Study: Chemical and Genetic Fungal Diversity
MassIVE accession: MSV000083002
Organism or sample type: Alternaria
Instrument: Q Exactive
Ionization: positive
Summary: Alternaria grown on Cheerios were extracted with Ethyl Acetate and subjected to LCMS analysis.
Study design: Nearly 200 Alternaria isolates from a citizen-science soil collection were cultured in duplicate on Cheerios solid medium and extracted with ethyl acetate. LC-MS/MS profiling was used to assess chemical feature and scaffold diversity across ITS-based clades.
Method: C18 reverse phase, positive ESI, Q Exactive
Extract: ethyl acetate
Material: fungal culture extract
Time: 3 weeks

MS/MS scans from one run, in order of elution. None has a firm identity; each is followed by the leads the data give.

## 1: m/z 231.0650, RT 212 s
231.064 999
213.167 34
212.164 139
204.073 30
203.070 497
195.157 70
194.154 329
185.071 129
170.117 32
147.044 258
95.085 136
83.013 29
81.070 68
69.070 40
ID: Best ion formula, uncertain: C13H11O4+. This scan alone may not settle the call.

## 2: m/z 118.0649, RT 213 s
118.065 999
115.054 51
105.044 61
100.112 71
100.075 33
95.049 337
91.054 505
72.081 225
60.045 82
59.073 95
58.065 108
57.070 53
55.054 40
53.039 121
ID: Ion formula C8H8N+; adduct and structure open. This scan alone may not settle the call.

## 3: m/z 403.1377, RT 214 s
403.136 999 C21H23O8+ precursor
373.122 262
367.080 128
359.111 420 C19H19O7+
331.154 121 C19H23O5+
315.122 160 C18H19O5+
287.127 230 C17H19O4+
283.060 94 C16H11O5+
275.091 213 C15H15O5+
221.044 223 C11H9O5+
209.044 94 C10H9O5+
203.033 95 C11H7O4+
174.067 192 C11H10O2+•
151.073 97
ID: Likely formula C21H22O8 ([M+H]+, ion C21H23O8+).

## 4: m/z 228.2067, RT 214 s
210.148 739
209.117 75
183.149 755 C10H19N2O+
168.138 273 C10H18NO+
163.940 74
156.138 779 C9H18NO+
123.044 132
109.101 183 C8H13+
83.085 65 C6H11+
81.070 71 C6H9+
72.081 999 C4H10N+
69.070 91 C5H9+
67.054 72 C5H7+
57.070 71 C4H9+
ID: Ion formula C12H26N3O+; adduct and structure open. This scan alone may not settle the call.

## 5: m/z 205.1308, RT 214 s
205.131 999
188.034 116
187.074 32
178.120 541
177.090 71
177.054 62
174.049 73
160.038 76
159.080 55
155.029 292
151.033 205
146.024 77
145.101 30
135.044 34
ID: Best ion formula, uncertain: C10H18N2NaO+.

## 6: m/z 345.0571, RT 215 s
345.058 999 C15H14NaO8+ precursor
327.047 198 C15H12NaO7+
305.065 112 C15H13O7+
287.055 93 C15H11O6+
263.055 106 C13H11O6+
261.075 516 C14H13O5+
245.044 59 C13H9O5+
243.065 107 C14H11O4+
219.065 273 C12H11O4+
217.085 203 C13H13O3+
213.054 70 C13H9O3+
191.070 142 C11H11O3+
177.088 90
102.091 227
ID: Best ion formula, uncertain: C15H14NaO8+. This scan alone may not settle the call.
Ranked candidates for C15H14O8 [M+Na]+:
  COc1cc(O)c(C(=O)O)c(C2=CC(=O)OC2(C)CC(=O)O)c1 (19%)
  Altenuic acid IV, COc1cc(O)c(C(=O)O)c(C(=CC(=O)O)C(C)=CC(=O)O)c1 (9%)
  not listed (72%)

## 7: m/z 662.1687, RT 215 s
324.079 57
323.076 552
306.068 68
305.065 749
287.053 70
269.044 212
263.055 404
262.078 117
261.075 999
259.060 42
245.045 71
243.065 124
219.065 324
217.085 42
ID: Tentative formulas, best first: C30H32NO16+ (93% of fragment height).

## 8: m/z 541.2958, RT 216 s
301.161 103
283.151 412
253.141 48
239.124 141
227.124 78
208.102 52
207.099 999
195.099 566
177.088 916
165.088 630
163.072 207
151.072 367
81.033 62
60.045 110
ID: By mass alone: 81.033 C5H5O+, 60.045 C2H6NO+.

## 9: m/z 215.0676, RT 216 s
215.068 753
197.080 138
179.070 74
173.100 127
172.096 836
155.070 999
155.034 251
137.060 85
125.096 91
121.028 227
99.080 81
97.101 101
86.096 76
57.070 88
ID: Best ion formula, uncertain: C11H12NaO3+.

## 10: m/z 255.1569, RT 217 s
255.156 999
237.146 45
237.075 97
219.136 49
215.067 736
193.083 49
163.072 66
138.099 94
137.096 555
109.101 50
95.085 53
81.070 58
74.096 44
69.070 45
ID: By mass alone: 137.096 C9H13O+, 109.101 C8H13+, 74.096 C4H12N+, 69.070 C5H9+.

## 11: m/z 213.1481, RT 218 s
195.138 125 C12H19O2+
177.127 114 C12H17O+
172.096 999
170.081 125
167.143 376 C11H19O+
149.132 156 C11H17+
135.117 206 C10H15+
107.085 127 C8H11+
99.080 475 C6H11O+
97.065 197 C6H9O+
93.070 166 C7H9+
85.065 131 C5H9O+
71.085 490 C5H11+
57.070 469 C4H9+
ID: Ion formula C12H21O3+; adduct and structure open.

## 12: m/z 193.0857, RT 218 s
193.086 430 C11H13O3+ precursor
176.115 29
176.079 65
175.111 460
175.075 999 C11H11O2+
147.116 23
147.080 174 C10H11O+
133.101 32
133.065 32
119.085 20
105.070 43 C8H9+
91.054 41 C7H7+
71.049 45 C4H7O+
ID: Likely formula C11H12O3 ([M+H]+, ion C11H13O3+).

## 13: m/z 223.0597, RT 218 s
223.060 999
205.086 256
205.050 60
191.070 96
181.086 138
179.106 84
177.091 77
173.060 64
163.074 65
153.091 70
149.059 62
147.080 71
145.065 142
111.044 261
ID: Ion formula C11H11O5+; adduct and structure open.

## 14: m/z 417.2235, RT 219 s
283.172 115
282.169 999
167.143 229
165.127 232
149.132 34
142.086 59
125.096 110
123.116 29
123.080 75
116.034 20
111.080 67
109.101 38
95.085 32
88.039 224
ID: Best ion formula, uncertain: C22H34NaO6+. This scan alone may not settle the call. Much of the strong signal is not assigned to this ion.

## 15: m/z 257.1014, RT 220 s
257.101 62 C12H17O6+ precursor
239.091 126 C12H15O5+
215.091 93 C10H15O5+
215.067 136
197.081 999 C10H13O4+
163.072 170
155.070 766 C8H11O3+
155.034 480 C7H7O4+
141.065 83
140.070 74
137.059 97 C8H9O2+
111.044 78 C6H7O2+
97.065 61 C6H9O+
69.070 121 C5H9+
ID: Likely formula C12H16O6 ([M+H]+, ion C12H17O6+).

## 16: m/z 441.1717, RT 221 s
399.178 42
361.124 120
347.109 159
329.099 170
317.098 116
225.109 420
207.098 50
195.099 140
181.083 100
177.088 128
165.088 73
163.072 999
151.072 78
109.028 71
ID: By mass alone: 109.028 C6H5O2+.

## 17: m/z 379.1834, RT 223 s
379.182 999 C17H28N2NaO6+ precursor
323.120 31 C13H20N2NaO6+
304.151 11
296.129 25
296.065 22
295.126 362 C12H20N2NaO5+
253.115 49 C10H18N2NaO4+
220.094 88 C10H15NNaO3+
177.088 11
169.058 54 C5H10N2NaO3+
167.068 25 C7H12NaO3+
163.072 35 C8H12NaO2+
151.073 11
132.081 15 C9H10N+
ID: Best ion formula, uncertain: C17H28N2NaO6+. Another ion of the same compound would help confirm this.

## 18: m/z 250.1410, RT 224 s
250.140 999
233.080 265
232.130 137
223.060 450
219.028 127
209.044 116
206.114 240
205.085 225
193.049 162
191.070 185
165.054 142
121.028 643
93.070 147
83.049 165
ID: Ion formula C12H21NNaO3+; adduct and structure open. Another ion of the same compound would help confirm this.

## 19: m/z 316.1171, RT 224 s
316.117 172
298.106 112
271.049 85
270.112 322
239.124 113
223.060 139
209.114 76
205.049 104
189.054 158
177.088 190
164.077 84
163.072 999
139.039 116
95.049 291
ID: Likely calcium adduct ion: CaC11H22N3O5+.

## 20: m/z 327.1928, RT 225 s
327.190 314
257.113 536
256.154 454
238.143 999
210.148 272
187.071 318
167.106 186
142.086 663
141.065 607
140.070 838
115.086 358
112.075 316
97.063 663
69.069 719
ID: By mass alone: 142.086 C7H12NO2+, 141.065 C6H9N2O2+, 140.070 C7H10NO2+, 115.086 C5H11N2O+, 112.075 C6H10NO+.

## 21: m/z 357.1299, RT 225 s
357.131 999 C18H22NaO6+ precursor
315.085 99
313.139 25 C17H22NaO4+
287.091 119 C16H15O5+
286.164 45
282.169 27
274.083 48 C15H14O5+•
259.096 40 C15H15O4+
258.169 133
218.138 25
215.070 31 C13H11O3+
186.076 27
165.127 36 C11H17O+
123.080 38 C8H11O+
ID: Likely formula C18H22O6 ([M+Na]+, ion C18H22NaO6+).

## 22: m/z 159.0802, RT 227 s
159.080 999 C11H11O+ precursor
145.060 43
144.057 605 C10H8O+•
131.085 28 C10H11+
113.059 15
111.044 35
100.047 19
99.044 449
95.085 14
55.018 16
ID: Best ion formula, uncertain: C11H11O+.

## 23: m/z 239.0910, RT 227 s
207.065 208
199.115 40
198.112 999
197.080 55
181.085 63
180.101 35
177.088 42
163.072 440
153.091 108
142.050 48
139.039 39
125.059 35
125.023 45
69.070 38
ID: Ion formula C12H15O5+; adduct and structure open. This scan alone may not settle the call. Much of the strong signal is not assigned to this ion.

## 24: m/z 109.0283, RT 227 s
109.028 999 C6H5O2+ precursor
96.009 50
87.004 436
86.006 27
82.065 20
82.037 18
81.070 124
81.033 500 C5H5O+
80.049 17
79.054 32
77.999 32
67.054 296
55.054 19
53.039 379 C4H5+
ID: Tentatively 5-Hydroxymethyl-2-furancarboxaldehyde, O=Cc1ccc(CO)o1 (C6H6O3, [M+H-H2O]+).
Ranked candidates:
  5-Hydroxymethyl-2-furancarboxaldehyde, O=Cc1ccc(CO)o1 as [M+H-H2O]+ (55%)
  1,4-benzoquinone, O=C1C=CC(=O)C=C1 as [M+H]+ (4%)
  not listed (41%)

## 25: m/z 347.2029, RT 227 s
315.177 24
240.127 27
239.125 412
221.044 44
209.114 91
207.099 72
177.088 131 C7H9N6+
177.055 28
175.039 35
164.077 32
163.072 999 C6H7N6+
109.101 21
95.085 22
81.070 29
ID: Tentatively COCNc1nc(N(COC)COC)nc(N(COC)COC)n1 (C13H26N6O5, [M+H]+). Class: Triazines.
Ranked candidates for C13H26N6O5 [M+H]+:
  COCNc1nc(N(COC)COC)nc(N(COC)COC)n1 (68%)
  not listed (32%)

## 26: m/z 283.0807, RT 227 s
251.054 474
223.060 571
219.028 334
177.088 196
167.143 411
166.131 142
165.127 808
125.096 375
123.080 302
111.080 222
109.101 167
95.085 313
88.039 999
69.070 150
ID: Ion formula C13H15O7+; adduct and structure open. Another ion of the same compound would help confirm this.

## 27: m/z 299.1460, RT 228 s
299.146 999 C13H24NaO6+ precursor
280.154 115
245.153 34
209.117 32 C12H17O3+
181.122 34 C11H17O2+
167.106 32 C10H15O2+
164.119 70 C11H16O+•
154.086 53
141.091 35 C8H13O2+
139.075 78 C8H11O2+
111.080 99 C7H11O+
107.085 37 C8H11+
95.085 38 C7H11+
81.070 40 C6H9+
ID: Best ion formula, uncertain: C13H24NaO6+. Another ion of the same compound would help confirm this.

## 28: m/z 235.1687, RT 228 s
235.169 999 C15H23O2+ precursor
217.158 197 C15H21O+
217.085 641
191.070 463
189.091 234
175.075 204
161.096 157 C11H13O+
147.117 174 C11H15+
137.096 174 C9H13O+
125.059 125 C7H9O2+
109.101 180 C8H13+
107.085 120 C8H11+
95.049 263 C6H7O+
71.049 113 C4H7O+
ID: Ion formula C15H23O2+; adduct and structure open.
Ranked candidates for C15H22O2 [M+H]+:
  Valerenic acid, CC(=CC1CCC(C)C2CCC(C)=C12)C(=O)O (11%)
  not listed (89%)

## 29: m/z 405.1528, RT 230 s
405.158 158 C21H25O8+ precursor
369.132 194 C21H21O6+
364.191 226
363.188 645
277.070 527 C14H13O6+
275.091 302 C15H15O5+
259.059 290 C14H11O5+
249.075 999 C13H13O5+
247.166 620
231.065 282 C13H11O4+
221.044 272 C11H9O5+
203.033 255 C11H7O4+
109.028 159 C6H5O2+
95.049 430 C6H7O+
ID: Best ion formula, uncertain: C21H25O8+.
